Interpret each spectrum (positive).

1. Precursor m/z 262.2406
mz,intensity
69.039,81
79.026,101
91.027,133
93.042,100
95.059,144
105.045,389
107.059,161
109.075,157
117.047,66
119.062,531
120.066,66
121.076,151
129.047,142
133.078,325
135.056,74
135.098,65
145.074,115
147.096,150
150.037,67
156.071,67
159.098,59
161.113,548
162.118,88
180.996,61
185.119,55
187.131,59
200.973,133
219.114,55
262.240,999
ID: Unknown. Observed at 3.3 min.

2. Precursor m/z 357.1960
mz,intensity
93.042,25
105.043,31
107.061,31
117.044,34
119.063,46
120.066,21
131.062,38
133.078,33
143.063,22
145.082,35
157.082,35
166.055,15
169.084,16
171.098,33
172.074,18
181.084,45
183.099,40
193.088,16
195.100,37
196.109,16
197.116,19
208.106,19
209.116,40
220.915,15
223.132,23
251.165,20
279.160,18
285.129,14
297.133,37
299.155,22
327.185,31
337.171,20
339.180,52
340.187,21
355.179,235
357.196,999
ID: Losses from the precursor: CH2O to 327.185. Small ions: 107.061 C6H7N2+. Observed at 3.3 min.

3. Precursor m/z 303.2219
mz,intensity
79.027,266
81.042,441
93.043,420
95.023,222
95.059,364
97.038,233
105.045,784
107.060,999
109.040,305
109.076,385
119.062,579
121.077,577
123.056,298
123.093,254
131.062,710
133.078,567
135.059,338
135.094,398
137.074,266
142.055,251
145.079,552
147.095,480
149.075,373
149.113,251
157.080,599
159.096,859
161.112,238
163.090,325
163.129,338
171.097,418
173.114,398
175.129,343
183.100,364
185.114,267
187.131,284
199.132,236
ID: Not annotated. Observed at 3.3 min.

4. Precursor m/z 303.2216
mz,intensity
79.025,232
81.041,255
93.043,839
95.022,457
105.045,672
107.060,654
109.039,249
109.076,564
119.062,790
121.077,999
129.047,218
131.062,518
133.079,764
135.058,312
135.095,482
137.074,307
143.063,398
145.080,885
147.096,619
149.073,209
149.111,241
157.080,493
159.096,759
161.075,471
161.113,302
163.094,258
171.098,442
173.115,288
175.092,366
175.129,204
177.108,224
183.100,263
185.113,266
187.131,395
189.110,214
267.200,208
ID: Losses from the precursor: 2 H2O to 267.200. Observed at 3.3 min.

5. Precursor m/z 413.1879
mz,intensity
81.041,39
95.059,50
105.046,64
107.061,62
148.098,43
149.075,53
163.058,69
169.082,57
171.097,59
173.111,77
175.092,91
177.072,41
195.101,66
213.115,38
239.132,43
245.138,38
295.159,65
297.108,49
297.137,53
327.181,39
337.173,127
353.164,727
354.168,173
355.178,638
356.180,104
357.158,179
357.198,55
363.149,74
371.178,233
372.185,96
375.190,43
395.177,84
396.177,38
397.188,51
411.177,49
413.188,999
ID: Ion formula probably C23H26FN2O4+. Observed at 3.3 min.

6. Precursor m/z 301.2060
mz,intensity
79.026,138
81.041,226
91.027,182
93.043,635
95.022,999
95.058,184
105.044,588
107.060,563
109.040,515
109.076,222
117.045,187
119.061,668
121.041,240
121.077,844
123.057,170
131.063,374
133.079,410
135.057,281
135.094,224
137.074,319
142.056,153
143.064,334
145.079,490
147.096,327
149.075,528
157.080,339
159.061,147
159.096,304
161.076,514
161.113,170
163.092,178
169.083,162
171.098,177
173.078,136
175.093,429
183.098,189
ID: Small ions: 109.076 C6H9N2+. Observed at 3.3 min.

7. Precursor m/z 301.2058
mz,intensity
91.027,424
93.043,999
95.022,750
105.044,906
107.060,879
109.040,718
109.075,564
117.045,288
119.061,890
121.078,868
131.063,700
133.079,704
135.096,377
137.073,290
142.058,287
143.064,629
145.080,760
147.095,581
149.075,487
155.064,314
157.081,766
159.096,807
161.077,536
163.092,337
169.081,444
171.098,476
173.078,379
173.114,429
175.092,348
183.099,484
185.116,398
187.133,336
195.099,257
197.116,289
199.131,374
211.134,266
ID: Unknown. Observed at 3.4 min.

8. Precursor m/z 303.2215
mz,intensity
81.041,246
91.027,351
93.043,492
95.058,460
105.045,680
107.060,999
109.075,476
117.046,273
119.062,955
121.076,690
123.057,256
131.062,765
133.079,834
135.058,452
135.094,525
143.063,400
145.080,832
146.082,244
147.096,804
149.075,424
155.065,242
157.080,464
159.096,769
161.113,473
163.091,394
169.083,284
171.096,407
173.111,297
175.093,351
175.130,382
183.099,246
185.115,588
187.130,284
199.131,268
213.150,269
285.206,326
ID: Unassigned. Observed at 3.4 min.

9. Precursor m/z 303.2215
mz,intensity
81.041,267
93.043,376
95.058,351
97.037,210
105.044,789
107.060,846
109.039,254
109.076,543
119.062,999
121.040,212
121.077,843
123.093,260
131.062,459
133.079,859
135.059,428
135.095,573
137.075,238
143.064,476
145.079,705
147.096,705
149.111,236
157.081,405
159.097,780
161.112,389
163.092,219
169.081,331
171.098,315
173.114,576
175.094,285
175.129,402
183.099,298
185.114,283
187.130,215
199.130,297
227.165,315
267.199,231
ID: Unknown. Observed at 3.4 min.

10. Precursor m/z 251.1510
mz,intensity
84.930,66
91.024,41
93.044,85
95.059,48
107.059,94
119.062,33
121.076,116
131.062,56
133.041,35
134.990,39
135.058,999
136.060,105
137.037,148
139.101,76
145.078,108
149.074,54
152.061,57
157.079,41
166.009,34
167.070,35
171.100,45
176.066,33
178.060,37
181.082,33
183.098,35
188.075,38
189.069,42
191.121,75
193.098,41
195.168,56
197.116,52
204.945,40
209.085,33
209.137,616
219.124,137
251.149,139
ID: Losses from the precursor: CH4O to 219.124. Small ions: 121.076 C7H9N2+. Observed at 3.4 min.

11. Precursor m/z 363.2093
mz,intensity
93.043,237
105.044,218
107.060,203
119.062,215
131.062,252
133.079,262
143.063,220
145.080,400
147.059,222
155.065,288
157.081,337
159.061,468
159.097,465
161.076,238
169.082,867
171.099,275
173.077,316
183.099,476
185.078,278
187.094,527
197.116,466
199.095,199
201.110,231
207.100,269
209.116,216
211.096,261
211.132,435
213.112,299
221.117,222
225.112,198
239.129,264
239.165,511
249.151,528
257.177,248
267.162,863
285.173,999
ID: Small ions: 107.060 C6H7N2+, 105.044 C6H5N2+. Observed at 3.4 min.

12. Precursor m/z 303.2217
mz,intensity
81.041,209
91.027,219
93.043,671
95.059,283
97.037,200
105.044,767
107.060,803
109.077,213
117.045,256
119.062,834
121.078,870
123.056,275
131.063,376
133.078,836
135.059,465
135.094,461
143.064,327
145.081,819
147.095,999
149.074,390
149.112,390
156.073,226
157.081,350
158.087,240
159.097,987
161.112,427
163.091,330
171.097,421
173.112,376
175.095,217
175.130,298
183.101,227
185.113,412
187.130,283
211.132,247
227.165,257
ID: No confident match or formula. Observed at 3.4 min.

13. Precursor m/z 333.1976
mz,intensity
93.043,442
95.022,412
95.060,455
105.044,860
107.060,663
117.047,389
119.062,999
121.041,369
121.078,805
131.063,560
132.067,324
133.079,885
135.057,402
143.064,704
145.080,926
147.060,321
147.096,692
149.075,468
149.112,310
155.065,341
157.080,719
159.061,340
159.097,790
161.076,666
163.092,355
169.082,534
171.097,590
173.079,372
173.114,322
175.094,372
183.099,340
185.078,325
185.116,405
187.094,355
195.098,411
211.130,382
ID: Small ions: 107.060 C6H7N2+, 95.060 C5H7N2+. Observed at 3.5 min.

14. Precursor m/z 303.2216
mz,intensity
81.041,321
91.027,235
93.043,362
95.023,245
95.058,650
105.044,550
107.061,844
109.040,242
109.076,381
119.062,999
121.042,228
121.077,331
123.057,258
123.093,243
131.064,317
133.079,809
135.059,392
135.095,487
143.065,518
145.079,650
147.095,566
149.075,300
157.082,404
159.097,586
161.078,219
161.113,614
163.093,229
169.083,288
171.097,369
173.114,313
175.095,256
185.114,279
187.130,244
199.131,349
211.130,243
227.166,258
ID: Unknown. Observed at 3.5 min.

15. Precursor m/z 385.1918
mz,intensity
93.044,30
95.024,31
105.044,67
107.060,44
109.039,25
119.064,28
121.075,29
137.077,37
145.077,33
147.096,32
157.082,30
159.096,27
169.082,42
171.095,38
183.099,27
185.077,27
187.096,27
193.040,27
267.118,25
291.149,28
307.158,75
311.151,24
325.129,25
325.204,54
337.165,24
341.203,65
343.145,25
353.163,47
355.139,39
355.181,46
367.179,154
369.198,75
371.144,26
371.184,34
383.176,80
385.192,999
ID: Ion formula probably C25H25N2O2+. Observed at 3.5 min.

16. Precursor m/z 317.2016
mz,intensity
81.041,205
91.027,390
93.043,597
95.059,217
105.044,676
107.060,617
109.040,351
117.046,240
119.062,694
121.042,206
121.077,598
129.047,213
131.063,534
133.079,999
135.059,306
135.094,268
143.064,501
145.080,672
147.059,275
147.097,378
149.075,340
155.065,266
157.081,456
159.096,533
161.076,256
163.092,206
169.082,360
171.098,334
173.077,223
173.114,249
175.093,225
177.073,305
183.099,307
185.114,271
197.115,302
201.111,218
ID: Small ions: 109.040 C5H5N2O+, 107.060 C6H7N2+, 105.044 C6H5N2+. Observed at 3.5 min.

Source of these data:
Organism or sample type: Sarcophyton glaucum
Mass spectrometer: maXis
Material: soft coral crude extract
Latitude and longitude as deposited: 7.18 N, 134.36 E
Extract: dichloromethane-methanol (1:1)
Method: C18 reverse phase, ESI positive, maXis
Setting: Wonder Channel
Strain: S. glaucum clade F
Study: Sarcophyton coral samples from Palau
